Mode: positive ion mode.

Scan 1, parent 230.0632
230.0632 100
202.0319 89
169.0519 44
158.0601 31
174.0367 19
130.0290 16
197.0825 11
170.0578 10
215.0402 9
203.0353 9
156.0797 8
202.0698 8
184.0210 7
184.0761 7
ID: Ion formula probably C13H12NOS+. This spectrum alone may not be enough to confirm it. (p = 0.73). tR 332 s.
Peak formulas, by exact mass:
  230.0632 precursor
  202.0698 C12H12NS+
  202.0319 C11H8NOS+
  184.0761 C12H10NO+
  184.0210 C11H6NS+
  174.0367 C10H8NS+
  158.0601 C10H8NO+
  156.0797 C11H10N+

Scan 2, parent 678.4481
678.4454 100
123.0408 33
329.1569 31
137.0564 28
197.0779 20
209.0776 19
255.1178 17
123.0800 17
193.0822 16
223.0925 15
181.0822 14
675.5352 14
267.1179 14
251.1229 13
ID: No confident formula. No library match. tR 579 s.

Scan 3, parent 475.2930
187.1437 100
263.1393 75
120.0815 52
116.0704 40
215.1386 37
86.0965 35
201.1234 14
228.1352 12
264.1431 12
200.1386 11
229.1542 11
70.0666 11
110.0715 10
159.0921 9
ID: Ion C25H39N4O5+, likely [M+H]+ of C25H38N4O5; structure open. (p = 0.81). tR 226 s.
Peak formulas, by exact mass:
  263.1393 C14H19N2O3+
  229.1542 C11H21N2O3+
  228.1352 C10H18N3O3+
  215.1386 C10H19N2O3+
  201.1234 C9H17N2O3+
  200.1386 C9H18N3O2+
  187.1437 C9H19N2O2+
  159.0921 C10H11N2+
  120.0815 C8H10N+
  116.0704 C5H10NO2+
  110.0715 C5H8N3+
  86.0965 C5H12N+
  70.0666 C4H8N+

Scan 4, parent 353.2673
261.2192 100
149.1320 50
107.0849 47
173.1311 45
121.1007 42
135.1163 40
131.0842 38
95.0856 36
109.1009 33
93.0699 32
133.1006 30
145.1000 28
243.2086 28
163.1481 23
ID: Probably MG 18:3, C21H36O4, as [M+H]+. (p = 0.81). tR 433 s.
Peak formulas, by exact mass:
  261.2192 C18H29O+
  243.2086 C18H27+
  173.1311 C13H17+
  163.1481 C12H19+
  149.1320 C11H17+
  145.1000 C11H13+
  135.1163 C10H15+
  133.1006 C10H13+
  131.0842 C10H11+
  121.1007 C9H13+
  109.1009 C8H13+
  107.0849 C8H11+
  95.0856 C7H11+
  93.0699 C7H9+

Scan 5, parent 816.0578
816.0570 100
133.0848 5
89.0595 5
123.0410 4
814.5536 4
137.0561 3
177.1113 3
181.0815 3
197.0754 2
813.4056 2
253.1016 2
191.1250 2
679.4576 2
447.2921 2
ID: Low-mass fragments fit 89.0595 C4H9O2+. Often a marker: 89.0595 (polyethylene glycol unit); isomers are possible. No confident formula. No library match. tR 572 s.

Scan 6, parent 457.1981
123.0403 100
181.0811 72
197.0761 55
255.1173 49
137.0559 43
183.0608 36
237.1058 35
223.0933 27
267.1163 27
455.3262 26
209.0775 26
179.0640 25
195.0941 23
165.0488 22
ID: No confident formula. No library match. tR 609 s.

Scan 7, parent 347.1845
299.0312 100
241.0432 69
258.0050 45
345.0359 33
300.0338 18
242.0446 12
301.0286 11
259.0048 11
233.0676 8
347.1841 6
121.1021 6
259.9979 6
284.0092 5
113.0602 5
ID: Ion formula C20H27O5+; adduct and structure open. This scan alone may not settle the call. Some main peaks are unassigned, so the spectrum may be mixed. tR 316 s.

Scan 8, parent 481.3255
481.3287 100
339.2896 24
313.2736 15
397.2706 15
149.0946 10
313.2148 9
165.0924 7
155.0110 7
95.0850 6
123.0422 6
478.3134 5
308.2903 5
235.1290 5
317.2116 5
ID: Tentative formulas, best first: C26H45N2O6+ (score 0.28, explains 82%). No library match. tR 396 s.

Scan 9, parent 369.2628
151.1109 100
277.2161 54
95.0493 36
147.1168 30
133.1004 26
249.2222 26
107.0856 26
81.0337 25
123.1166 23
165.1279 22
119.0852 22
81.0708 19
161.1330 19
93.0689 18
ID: Probably MG 18:3;O, C21H36O5, as [M+H]+. (p = 0.72). tR 387 s.
Peak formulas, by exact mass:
  277.2161 C18H29O2+
  249.2222 C17H29O+
  165.1279 C11H17O+
  161.1330 C12H17+
  151.1109 C10H15O+
  147.1168 C11H15+
  133.1004 C10H13+
  123.1166 C9H15+
  119.0852 C9H11+
  107.0856 C8H11+
  95.0493 C6H7O+
  93.0689 C7H9+
  81.0708 C6H9+
  81.0337 C5H5O+

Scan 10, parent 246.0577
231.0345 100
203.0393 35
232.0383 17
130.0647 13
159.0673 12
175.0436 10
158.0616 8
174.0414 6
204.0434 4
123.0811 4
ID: Likely metal adduct ion. (p = 0.53). tR 352 s.

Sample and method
Species: Mus musculus
Instrument: maXis
Preparation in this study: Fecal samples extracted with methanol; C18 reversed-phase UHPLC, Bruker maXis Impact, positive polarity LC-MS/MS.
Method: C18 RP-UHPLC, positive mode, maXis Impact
Material: feces
Extract: methanol
Data set: SEED Mouse Fecal
